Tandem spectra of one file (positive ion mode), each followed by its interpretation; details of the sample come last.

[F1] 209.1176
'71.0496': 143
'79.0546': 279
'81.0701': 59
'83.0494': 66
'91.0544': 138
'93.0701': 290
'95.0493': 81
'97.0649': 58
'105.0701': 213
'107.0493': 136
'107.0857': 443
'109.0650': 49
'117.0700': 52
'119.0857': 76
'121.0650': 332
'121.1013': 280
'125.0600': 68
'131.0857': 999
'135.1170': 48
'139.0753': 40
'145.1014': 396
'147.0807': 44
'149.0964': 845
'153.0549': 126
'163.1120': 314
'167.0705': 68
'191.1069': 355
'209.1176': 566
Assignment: [M+H-H2O]+ of C12H18O4; a weak lead is 12-hydroxyjasmonic acid, O=C(O)CC1CCC(=O)C1CC=CCCO or something close to it. Estimated probability 0.65. Eluted at 8.1 min.
Annotated peaks: 209.1176 C12H17O3+ precursor; 191.1069 C12H15O2+ (H2O lost); 167.0705 C9H11O3+ (C3H6 lost); 163.1120 C11H15O+ (CH2O2 lost); 153.0549 C8H9O3+ (C4H8 lost); 149.0964 C10H13O+ (C2H4O2 lost); 147.0807 C10H11O+ (C2H6O2 lost); 145.1014 C11H13+ (CH2O2 + H2O lost); 139.0753 C8H11O2+ (C4H6O lost); 135.1170 C10H15+ (C2H2O3 lost); 131.0857 C10H11+ (C2H6O3 lost); 125.0600 C7H9O2+ (C5H8O lost); 121.1013 C9H13+ (C3H4O3 lost); 121.0650 C8H9O+ (C4H8O2 lost); 119.0857 C9H11+ (C3H6O3 lost); 117.0700 C9H9+ (C3H8O3 lost); 109.0650 C7H9O+ (C5H8O2 lost); 107.0857 C8H11+ (C4H6O3 lost); 107.0493 C7H7O+ (C5H10O2 lost); 105.0701 C8H9+ (C4H8O3 lost); 97.0649 C6H9O+ (C6H8O2 lost); 95.0493 C6H7O+ (C6H10O2 lost); 93.0701 C7H9+ (C5H8O3 lost); 91.0544 C7H7+ (C5H10O3 lost); 83.0494 C5H7O+ (C7H10O2 lost); 81.0701 C6H9+ (C6H8O3 lost); 79.0546 C6H7+ (C6H10O3 lost); 71.0496 C4H7O+ (C8H10O2 lost)
Structure candidates for C12H18O4 [M+H-H2O]+, most likely first: 12-hydroxyjasmonic acid, O=C(O)CC1CCC(=O)C1CC=CCCO, p=23%; 4'-hydroxyjasmonic acid, CC(O)C=CCC1C(=O)CCC1CC(=O)O, p=6%; something else, p=71%

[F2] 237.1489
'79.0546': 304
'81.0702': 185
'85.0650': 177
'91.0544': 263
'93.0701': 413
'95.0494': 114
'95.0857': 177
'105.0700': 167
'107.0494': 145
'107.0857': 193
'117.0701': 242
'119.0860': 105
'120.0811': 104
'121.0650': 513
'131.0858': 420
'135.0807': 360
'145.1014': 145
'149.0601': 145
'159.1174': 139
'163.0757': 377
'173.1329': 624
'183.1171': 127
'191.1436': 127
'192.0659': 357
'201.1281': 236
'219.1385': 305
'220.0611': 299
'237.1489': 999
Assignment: Losses from the precursor: H2O to 219.1385, 2 H2O to 201.1281, 3 H2O to 183.1171, CH2O2 + H2O to 173.1329. By mass alone: 173.1329 C13H17+, 159.1174 C12H15+, 145.1014 C11H13+, 135.0807 C9H11O+, 131.0858 C10H11+, 121.0650 C8H9O+, 119.0860 C9H11+, 117.0701 C9H9+, 107.0857 C8H11+, 107.0494 C7H7O+, 105.0700 C8H9+, 95.0857 C7H11+, 95.0494 C6H7O+, 93.0701 C7H9+, 91.0544 C7H7+, 85.0650 C5H9O+, 81.0702 C6H9+, 79.0546 C6H7+. Eluted at 8.1 min.

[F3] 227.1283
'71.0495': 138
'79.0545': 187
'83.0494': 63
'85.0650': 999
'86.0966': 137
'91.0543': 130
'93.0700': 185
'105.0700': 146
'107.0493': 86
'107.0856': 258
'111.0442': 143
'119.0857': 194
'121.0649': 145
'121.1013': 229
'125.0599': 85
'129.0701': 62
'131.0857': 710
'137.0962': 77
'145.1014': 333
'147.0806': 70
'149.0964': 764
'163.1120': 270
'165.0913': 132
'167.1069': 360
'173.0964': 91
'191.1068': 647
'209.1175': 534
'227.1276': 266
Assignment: Losses from the precursor: H2O to 209.1175, 2 H2O to 191.1068, C2H4O2 to 167.1069, CH2O2 + H2O to 163.1120. By mass alone: 163.1120 C11H15O+, 149.0964 C10H13O+, 137.0962 C9H13O+, 125.0599 C7H9O2+, 121.1013 C9H13+, 121.0649 C8H9O+, 119.0857 C9H11+, 111.0442 C6H7O2+, 107.0856 C8H11+, 107.0493 C7H7O+, 105.0700 C8H9+, 93.0700 C7H9+, 91.0543 C7H7+, 86.0966 C5H12N+, 85.0650 C5H9O+, 83.0494 C5H7O+, 79.0545 C6H7+, 71.0495 C4H7O+. Eluted at 8.1 min.

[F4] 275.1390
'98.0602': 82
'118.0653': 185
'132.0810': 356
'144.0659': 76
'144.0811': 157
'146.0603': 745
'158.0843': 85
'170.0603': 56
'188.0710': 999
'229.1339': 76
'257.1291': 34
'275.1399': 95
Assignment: [M+H]+ of C15H18N2O3; a weak lead is 3-(1H-indol-3-yl)-2-(2-methylpropanamido)propanoic acid, CC(C)C(=O)NC(Cc1c[nH]c2ccccc12)C(=O)O or something close to it. Likely class: Indoles and derivatives. Estimated probability 0.52. Eluted at 8.1 min.
Annotated peaks: 275.1399 C15H19N2O3+ precursor; 229.1339 C14H17N2O+ (CH2O2 lost); 188.0710 C11H10NO2+ (C4H9NO lost); 170.0603 C11H8NO+ (C4H11NO2 lost); 146.0603 C9H8NO+ (C6H11NO2 lost); 144.0811 C10H10N+ (C5H9NO3 lost); 144.0659 C6H10NO3+ (C9H9N lost); 132.0810 C9H10N+ (C6H9NO3 lost); 118.0653 C8H8N+ (C7H11NO3 lost); 98.0602 C5H8NO+ (C10H11NO2 lost)

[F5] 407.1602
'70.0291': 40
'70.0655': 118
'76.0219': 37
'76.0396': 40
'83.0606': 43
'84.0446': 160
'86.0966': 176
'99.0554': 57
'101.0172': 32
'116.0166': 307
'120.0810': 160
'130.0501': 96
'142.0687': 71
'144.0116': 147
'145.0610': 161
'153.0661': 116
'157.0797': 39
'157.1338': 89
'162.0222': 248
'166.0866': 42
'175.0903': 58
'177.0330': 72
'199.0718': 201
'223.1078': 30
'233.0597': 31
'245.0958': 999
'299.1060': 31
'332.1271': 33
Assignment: Best ion formula, uncertain: C15H27N4O7S+. Estimated probability 0.53. Eluted at 8.1 min.
Annotated peaks: 245.0958 C10H17N2O3S+ (C5H10N2O4 lost); 199.0718 C8H11N2O4+; 175.0903 C7H15N2OS+; 166.0866 C9H12NO2+; 162.0222 C5H8NO3S+; 157.1338 C8H17N2O+; 153.0661 C7H9N2O2+; 145.0610 C5H9N2O3+; 144.0116 C5H6NO2S+; 142.0687 C7H12NS+; 130.0501 C5H8NO3+; 120.0810 C8H10N+; 116.0166 C4H6NOS+; 99.0554 C4H7N2O+; 86.0966 C5H12N+; 84.0446 C4H6NO+; 83.0606 C4H7N2+; 70.0655 C4H8N+; 70.0291 C3H4NO+

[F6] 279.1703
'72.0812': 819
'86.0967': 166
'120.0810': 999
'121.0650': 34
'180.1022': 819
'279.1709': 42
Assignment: [M+H]+ of C15H22N2O3; a weak lead is COC(=O)C(Cc1ccccc1)NC(=O)C(N)C(C)C or something close to it. Likely class: Carboxylic acids and derivatives. Estimated probability 0.59. Eluted at 8.2 min.
Annotated peaks: 279.1709 C15H23N2O3+ precursor; 180.1022 C10H14NO2+ (C5H9NO lost); 120.0810 C8H10N+ (C7H13NO3 lost); 86.0967 C5H12N+ (C10H11NO3 lost); 72.0812 C4H10N+
Structure candidates for C15H22N2O3 [M+H]+, most likely first: COC(=O)C(Cc1ccccc1)NC(=O)C(N)C(C)C, p=59%; methyl 2-(2-aminopentanoylamino)-3-phenylpropanoate, CCCC(N)C(=O)NC(Cc1ccccc1)C(=O)OC, p=8%; something else, p=33%

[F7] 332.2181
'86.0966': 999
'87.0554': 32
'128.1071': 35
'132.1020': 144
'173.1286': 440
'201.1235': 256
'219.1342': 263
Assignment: [M+H]+ of C15H29N3O5; a weak lead is Leu-Ser-Ile, CCC(C)C(NC(=O)C(CO)NC(=O)C(N)CC(C)C)C(=O)O or something close to it. Estimated probability 0.51. Eluted at 8.0 min.
Annotated peaks: 219.1342 C9H19N2O4+ (C6H11NO lost); 201.1235 C9H17N2O3+ (C6H13NO2 lost); 173.1286 C8H17N2O2+ (C7H13NO3 lost); 132.1020 C6H14NO2+; 86.0966 C5H12N+
Structure candidates for C15H29N3O5 [M+H]+, most likely first: Ile-Ser-Ile, CCC(C)C(N)C(=O)NC(CO)C(=O)NC(C(=O)O)C(C)CC, p=11%; Leu-Ser-Leu, CC(C)CC(N)C(=O)NC(CO)C(=O)NC(CC(C)C)C(=O)O, p=6%; Ile-Ser-Leu, CCC(C)C(N)C(=O)NC(CO)C(=O)NC(CC(C)C)C(=O)O, p=4%; Leu-Ser-Ile, CCC(C)C(NC(=O)C(CO)NC(=O)C(N)CC(C)C)C(=O)O, p=4%; something else, p=75%

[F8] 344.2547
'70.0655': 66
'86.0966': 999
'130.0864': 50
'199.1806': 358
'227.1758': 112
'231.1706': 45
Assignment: [M+H]+ of C17H33N3O4; a weak lead is Leu-Ile-Val, CCC(C)C(NC(=O)C(N)CC(C)C)C(=O)NC(C(=O)O)C(C)C or something close to it. Estimated probability 0.52. Eluted at 8.0 min.
Annotated peaks: 231.1706 C11H23N2O3+ (C6H11NO lost); 227.1758 C12H23N2O2+ (C5H11NO2 lost); 199.1806 C11H23N2O+ (C6H11NO3 lost); 130.0864 C6H12NO2+; 86.0966 C5H12N+; 70.0655 C4H8N+
Structure candidates for C17H33N3O4 [M+H]+, most likely first: Ile-Ile-Val, CCC(C)C(N)C(=O)NC(C(=O)NC(C(=O)O)C(C)C)C(C)CC, p=18%; Leu-Ile-Val, CCC(C)C(NC(=O)C(N)CC(C)C)C(=O)NC(C(=O)O)C(C)C, p=7%; Ile-Leu-Val, CCC(C)C(N)C(=O)NC(CC(C)C)C(=O)NC(C(=O)O)C(C)C, p=7%; Leu-Leu-Val, CC(C)CC(N)C(=O)NC(CC(C)C)C(=O)NC(C(=O)O)C(C)C, p=5%; something else, p=63%

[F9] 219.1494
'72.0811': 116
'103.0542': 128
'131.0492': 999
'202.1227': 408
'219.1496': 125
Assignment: [M+H]+ of C13H18N2O; best candidate, uncertain: Cinnamoyl putrescin, NCCCCNC(=O)C=Cc1ccccc1. Likely class: Cinnamic acids and derivatives. Estimated probability 0.67. Eluted at 8.0 min.
Annotated peaks: 219.1496 C13H19N2O+ precursor; 202.1227 C13H16NO+ (NH3 lost); 131.0492 C9H7O+ (C4H12N2 lost); 103.0542 C8H7+ (C5H12N2O lost); 72.0811 C4H10N+ (C9H9NO lost)
Structure candidates for C13H18N2O [M+H]+, most likely first: Cinnamoyl putrescin, NCCCCNC(=O)C=Cc1ccccc1, p=67%; something else, p=33%

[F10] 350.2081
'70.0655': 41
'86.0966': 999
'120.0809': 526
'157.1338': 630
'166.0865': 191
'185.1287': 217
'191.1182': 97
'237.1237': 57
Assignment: Likely Ile-Ala-Phe, CCC(C)C(N)C(=O)NC(C)C(=O)NC(Cc1ccccc1)C(=O)O or a close isomer (C18H27N3O4, [M+H]+). Likely class: Polypeptides. Estimated probability 0.73. Eluted at 8.1 min.
Annotated peaks: 237.1237 C12H17N2O3+ (C6H11NO lost); 191.1182 C11H15N2O+ (C7H13NO3 lost); 185.1287 C9H17N2O2+ (C9H11NO2 lost); 166.0865 C9H12NO2+ (C9H16N2O2 lost); 157.1338 C8H17N2O+ (C10H11NO3 lost); 120.0809 C8H10N+; 86.0966 C5H12N+; 70.0655 C4H8N+
Structure candidates for C18H27N3O4 [M+H]+, most likely first: Ile-Ala-Phe, CCC(C)C(N)C(=O)NC(C)C(=O)NC(Cc1ccccc1)C(=O)O, p=73%; Leu-Ala-Phe, CC(C)CC(N)C(=O)NC(C)C(=O)NC(Cc1ccccc1)C(=O)O, p=6%; something else, p=21%

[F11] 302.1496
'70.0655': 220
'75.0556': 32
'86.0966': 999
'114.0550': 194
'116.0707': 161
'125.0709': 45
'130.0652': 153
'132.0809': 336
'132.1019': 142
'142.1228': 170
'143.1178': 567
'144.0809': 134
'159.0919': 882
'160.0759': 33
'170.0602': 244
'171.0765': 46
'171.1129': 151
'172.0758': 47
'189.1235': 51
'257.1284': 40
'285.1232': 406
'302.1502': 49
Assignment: Likely trp-pro, NC(Cc1c[nH]c2ccccc12)C(=O)N1CCCC1C(=O)O or a close isomer (C16H19N3O3, [M+H]+). Likely class: Carboxylic acids and derivatives. Estimated probability 0.78. Eluted at 8.0 min.
Annotated peaks: 302.1502 C16H20N3O3+ precursor; 285.1232 C16H17N2O3+ (NH3 lost); 172.0758 C11H10NO+ (C5H10N2O2 lost); 171.1129 C8H15N2O2+ (C8H5NO lost); 171.0765 C7H11N2O3+ (C9H9N lost); 170.0602 C11H8NO+ (C5H12N2O2 lost); 159.0919 C10H11N2+ (C6H9NO3 lost); 144.0809 C10H10N+ (C6H10N2O3 lost); 143.1178 C7H15N2O+ (C9H5NO2 lost); 142.1228 C8H16NO+ (C8H4N2O2 lost); 132.1019 C6H14NO2+ (C10H6N2O lost); 132.0809 C9H10N+ (C7H10N2O3 lost); 130.0652 C9H8N+ (C7H12N2O3 lost); 125.0709 C6H9N2O+ (C10H11NO2 lost); 116.0707 C5H10NO2+ (C11H10N2O lost); 114.0550 C5H8NO2+ (C11H12N2O lost); 86.0966 C5H12N+; 70.0655 C4H8N+
Structure candidates for C16H19N3O3 [M+H]+, most likely first: trp-pro, NC(Cc1c[nH]c2ccccc12)C(=O)N1CCCC1C(=O)O, p=78%; something else, p=22%

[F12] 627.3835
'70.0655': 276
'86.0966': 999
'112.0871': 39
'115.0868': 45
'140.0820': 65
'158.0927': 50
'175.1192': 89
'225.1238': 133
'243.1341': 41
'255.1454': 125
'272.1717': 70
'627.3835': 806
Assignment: Best ion formula, uncertain: C28H51N8O8+. Estimated probability 0.81. Eluted at 8.1 min.
Annotated peaks: 627.3835 C28H51N8O8+ precursor; 272.1717 C11H22N5O3+; 243.1341 C11H19N2O4+; 225.1238 C11H17N2O3+; 175.1192 C6H15N4O2+; 158.0927 C6H12N3O2+; 140.0820 C6H10N3O+; 115.0868 C5H11N2O+; 86.0966 C5H12N+; 70.0655 C4H8N+

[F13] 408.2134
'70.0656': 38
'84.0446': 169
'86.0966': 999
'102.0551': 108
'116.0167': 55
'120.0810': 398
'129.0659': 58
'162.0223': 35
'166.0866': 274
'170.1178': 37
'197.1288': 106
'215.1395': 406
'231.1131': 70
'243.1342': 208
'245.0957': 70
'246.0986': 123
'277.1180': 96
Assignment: [M+H]+ of C20H29N3O6; a weak lead is Ile-Glu-Phe, CCC(C)C(N)C(=O)NC(CCC(=O)O)C(=O)NC(Cc1ccccc1)C(=O)O or something close to it. Estimated probability 0.52. Eluted at 8.1 min.
Annotated peaks: 277.1180 C14H17N2O4+ (C6H13NO2 lost); 246.0986 C10H16NO6+ (C10H14N2 lost); 245.0957 C18H13O+ (C2H17N3O5 lost); 243.1342 C11H19N2O4+ (C9H11NO2 lost); 231.1131 C13H15N2O2+ (C7H15NO4 lost); 215.1395 C10H19N2O3+ (C10H11NO3 lost); 197.1288 C10H17N2O2+; 166.0866 C9H12NO2+; 129.0659 C5H9N2O2+; 120.0810 C8H10N+; 102.0551 C4H8NO2+; 86.0966 C5H12N+; 84.0446 C4H6NO+
Structure candidates for C20H29N3O6 [M+H]+, most likely first: Ile-Glu-Phe, CCC(C)C(N)C(=O)NC(CCC(=O)O)C(=O)NC(Cc1ccccc1)C(=O)O, p=34%; Leu-Glu-Phe, CC(C)CC(N)C(=O)NC(CCC(=O)O)C(=O)NC(Cc1ccccc1)C(=O)O, p=9%; Glu-Ile-Phe, CCC(C)C(NC(=O)C(N)CCC(=O)O)C(=O)NC(Cc1ccccc1)C(=O)O, p=4%; something else, p=53%

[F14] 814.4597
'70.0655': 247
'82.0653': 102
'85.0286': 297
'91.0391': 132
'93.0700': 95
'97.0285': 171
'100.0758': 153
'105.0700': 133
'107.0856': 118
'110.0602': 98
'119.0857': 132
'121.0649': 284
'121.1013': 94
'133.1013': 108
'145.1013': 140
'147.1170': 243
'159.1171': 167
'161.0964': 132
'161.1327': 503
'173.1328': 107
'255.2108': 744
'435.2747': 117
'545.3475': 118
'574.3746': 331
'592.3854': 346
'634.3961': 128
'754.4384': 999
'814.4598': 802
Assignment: Ion C41H68NO15+, likely [M+H]+ of C41H67NO15; structure open. Likely class: Steroids and steroid derivatives. Estimated probability 0.75. Eluted at 8.2 min.
Annotated peaks: 814.4598 C41H68NO15+ precursor; 754.4384 C39H64NO13+ (C2H4O2 lost); 634.3961 C35H56NO9+ (C6H12O6 lost); 592.3854 C33H54NO8+; 574.3746 C33H52NO7+; 545.3475 C32H49O7+; 435.2747 C25H39O6+; 255.2108 C19H27+; 173.1328 C13H17+; 161.1327 C12H17+; 161.0964 C11H13O+; 159.1171 C12H15+; 147.1170 C11H15+; 145.1013 C11H13+; 133.1013 C10H13+; 121.1013 C9H13+; 121.0649 C8H9O+; 119.0857 C9H11+; 110.0602 C6H8NO+; 107.0856 C8H11+; 105.0700 C8H9+; 100.0758 C5H10NO+; 97.0285 C5H5O2+; 93.0700 C7H9+; 91.0391 C3H7O3+; 85.0286 C4H5O2+; 82.0653 C5H8N+; 70.0655 C4H8N+

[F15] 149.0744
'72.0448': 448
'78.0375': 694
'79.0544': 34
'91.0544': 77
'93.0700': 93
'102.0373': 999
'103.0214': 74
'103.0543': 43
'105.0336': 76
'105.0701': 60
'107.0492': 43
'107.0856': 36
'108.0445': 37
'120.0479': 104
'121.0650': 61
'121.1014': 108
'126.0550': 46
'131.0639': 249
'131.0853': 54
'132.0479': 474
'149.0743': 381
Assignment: [M+H]+ of C5H12N2OS, probably 3-amino-N-(2-sulfanylethyl)propanamide, NCCC(=O)NCCS. Estimated probability 0.73. Eluted at 8.0 min.
Annotated peaks: 149.0743 C5H13N2OS+ precursor; 132.0479 C5H10NOS+ (NH3 lost); 131.0639 C5H11N2S+ (H2O lost); 120.0479 C4H10NOS+ (CH3N lost); 103.0214 C4H7OS+ (CH6N2 lost); 102.0373 C4H8NS+ (CH5NO lost); 78.0375 C2H8NS+ (C3H5NO lost); 72.0448 C3H6NO+ (C2H7NS lost)
Structure candidates for C5H12N2OS [M+H]+, most likely first: 3-amino-N-(2-sulfanylethyl)propanamide, NCCC(=O)NCCS, p=73%; S-(2-aminoethyl) 3-aminopropanethioate, NCCSC(=O)CCN, p=5%; something else, p=22%

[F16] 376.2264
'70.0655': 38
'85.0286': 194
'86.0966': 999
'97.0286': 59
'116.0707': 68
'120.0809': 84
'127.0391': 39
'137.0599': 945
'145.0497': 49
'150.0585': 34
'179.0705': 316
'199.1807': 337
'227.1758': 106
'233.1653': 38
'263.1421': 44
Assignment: Formula candidates: C17H34N3O4S+, score 0.56. If right, neutral C17H33N3O4S, [M+H]+. Assuming C17H34N3O4S+: fragment formulas: 263.1421 C11H23N2O3S+, 227.1758 C12H23N2O2+, 199.1807 C11H23N2O+, 179.0705 C10H11O3+, 145.0497 C6H9O4+, 137.0599 C8H9O2+, 120.0809 C8H10N+, 116.0707 C5H10NO2+, 97.0286 C5H5O2+, 86.0966 C5H12N+, 85.0286 C4H5O2+. Eluted at 8.0 min.

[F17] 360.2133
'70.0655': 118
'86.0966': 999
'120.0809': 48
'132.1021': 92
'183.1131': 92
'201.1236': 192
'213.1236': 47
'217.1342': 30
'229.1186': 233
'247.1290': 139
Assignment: [M+H]+ of C16H29N3O6; a weak lead is Leu-Asp-Ile, CCC(C)C(NC(=O)C(CC(=O)O)NC(=O)C(N)CC(C)C)C(=O)O or something close to it. Estimated probability 0.51. Eluted at 8.0 min.
Annotated peaks: 247.1290 C10H19N2O5+ (C6H11NO lost); 229.1186 C10H17N2O4+ (C6H13NO2 lost); 213.1236 C10H17N2O3+ (C6H13NO3 lost); 201.1236 C9H17N2O3+ (C7H13NO3 lost); 183.1131 C9H15N2O2+ (C7H15NO4 lost); 132.1021 C6H14NO2+; 120.0809 C8H10N+; 86.0966 C5H12N+; 70.0655 C4H8N+
Structure candidates for C16H29N3O6 [M+H]+, most likely first: Ile-Asp-Ile, CCC(C)C(N)C(=O)NC(CC(=O)O)C(=O)NC(C(=O)O)C(C)CC, p=13%; Leu-Asp-Ile, CCC(C)C(NC(=O)C(CC(=O)O)NC(=O)C(N)CC(C)C)C(=O)O, p=8%; Ile-Asp-Leu, CCC(C)C(N)C(=O)NC(CC(=O)O)C(=O)NC(CC(C)C)C(=O)O, p=6%; Leu-Asp-Leu, CC(C)CC(N)C(=O)NC(CC(=O)O)C(=O)NC(CC(C)C)C(=O)O, p=6%; something else, p=67%

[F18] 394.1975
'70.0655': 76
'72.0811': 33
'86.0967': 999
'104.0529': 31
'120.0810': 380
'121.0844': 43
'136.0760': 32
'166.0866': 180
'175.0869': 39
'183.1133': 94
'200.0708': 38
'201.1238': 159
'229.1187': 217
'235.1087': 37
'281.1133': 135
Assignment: Ion C19H28N3O6+, likely [M+H]+ of C19H27N3O6; structure open. Estimated probability 0.99. Eluted at 8.1 min.
Annotated peaks: 281.1133 C13H17N2O5+ (C6H11NO lost); 229.1187 C10H17N2O4+ (C9H11NO2 lost); 201.1238 C9H17N2O3+ (C10H11NO3 lost); 183.1133 C9H15N2O2+; 166.0866 C9H12NO2+; 120.0810 C8H10N+; 86.0967 C5H12N+; 70.0655 C4H8N+
Structure candidates for C19H27N3O6 [M+H]+, most likely first: Ile-Asp-Phe, CCC(C)C(N)C(=O)NC(CC(=O)O)C(=O)NC(Cc1ccccc1)C(=O)O, p=30%; Leu-Asp-Phe, CC(C)CC(N)C(=O)NC(CC(=O)O)C(=O)NC(Cc1ccccc1)C(=O)O, p=12%; something else, p=58%

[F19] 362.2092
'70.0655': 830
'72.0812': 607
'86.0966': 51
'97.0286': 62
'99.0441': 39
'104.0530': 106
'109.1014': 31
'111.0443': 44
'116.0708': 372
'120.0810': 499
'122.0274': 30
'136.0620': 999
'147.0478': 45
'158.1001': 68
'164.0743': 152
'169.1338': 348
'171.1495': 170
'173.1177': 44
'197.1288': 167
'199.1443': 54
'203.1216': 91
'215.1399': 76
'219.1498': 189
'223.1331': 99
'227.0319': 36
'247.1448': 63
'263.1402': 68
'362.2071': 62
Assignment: Ion C19H28N3O4+, likely [M+H]+ of C19H27N3O4; structure open. This scan alone may not settle the call. Estimated probability 0.76. Eluted at 8.1 min.
Annotated peaks: 362.2071 C19H28N3O4+ precursor; 263.1402 C14H19N2O3+ (C5H9NO lost); 247.1448 C14H19N2O2+ (C5H9NO2 lost); 223.1331 C13H19O3+ (C6H9N3O lost); 219.1498 C13H19N2O+ (C6H9NO3 lost); 215.1399 C10H19N2O3+ (C9H9NO lost); 199.1443 C10H19N2O2+ (C9H9NO2 lost); 197.1288 C10H17N2O2+ (C9H11NO2 lost); 173.1177 C9H17O3+ (C10H11N3O lost); 171.1495 C9H19N2O+ (C10H9NO3 lost); 169.1338 C9H17N2O+ (C10H11NO3 lost); 120.0810 C8H10N+; 116.0708 C5H10NO2+; 111.0443 C6H7O2+; 97.0286 C5H5O2+; 86.0966 C5H12N+; 72.0812 C4H10N+; 70.0655 C4H8N+
Structure candidates for C19H27N3O4 [M+H]+, most likely first: Val-Phe-Pro, CC(C)C(N)C(=O)NC(Cc1ccccc1)C(=O)N1CCCC1C(=O)O, p=40%; Phe-Val-Pro, CC(C)C(NC(=O)C(N)Cc1ccccc1)C(=O)N1CCCC1C(=O)O, p=3%; something else, p=57%

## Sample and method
Species: Solanum lycopersicum
Instrument: Q Exactive
Material: Placenta
Method: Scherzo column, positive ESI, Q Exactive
Extract: methanol-water (1:1)
Data set: Tomato Endophyte Positive Mode
